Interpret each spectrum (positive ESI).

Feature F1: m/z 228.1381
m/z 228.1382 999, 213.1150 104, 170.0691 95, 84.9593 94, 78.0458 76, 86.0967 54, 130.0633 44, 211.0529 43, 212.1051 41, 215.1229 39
Ion C15H18NO+, likely [M+H]+ of C15H17NO; structure open. It comes off at 659 s.

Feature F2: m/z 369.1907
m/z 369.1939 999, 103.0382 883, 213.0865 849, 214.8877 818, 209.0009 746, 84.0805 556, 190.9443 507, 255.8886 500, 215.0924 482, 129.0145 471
By mass alone: 103.0382 C4H7O3+, 84.0805 C5H10N+. Possible markers: 84.0805 (lysine or pipecolate immonium). No confident formula. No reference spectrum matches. It comes off at 663 s.

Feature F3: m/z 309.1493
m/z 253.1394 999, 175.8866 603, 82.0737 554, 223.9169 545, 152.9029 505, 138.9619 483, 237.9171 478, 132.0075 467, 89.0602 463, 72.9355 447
By mass alone: 89.0602 C4H9O2+. Possible markers: 89.0602 (polyethylene glycol unit). No confident formula. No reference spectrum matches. It comes off at 697 s.

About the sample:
Source: Homo sapiens
Acquired on: 6540 Q-TOF LC/MS
Study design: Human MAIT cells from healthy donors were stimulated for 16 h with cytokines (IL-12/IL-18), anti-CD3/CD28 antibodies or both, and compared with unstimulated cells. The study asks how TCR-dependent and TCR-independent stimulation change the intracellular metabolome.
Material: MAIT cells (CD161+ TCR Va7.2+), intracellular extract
Treatment: unstimulated control
Time: 16 h
Data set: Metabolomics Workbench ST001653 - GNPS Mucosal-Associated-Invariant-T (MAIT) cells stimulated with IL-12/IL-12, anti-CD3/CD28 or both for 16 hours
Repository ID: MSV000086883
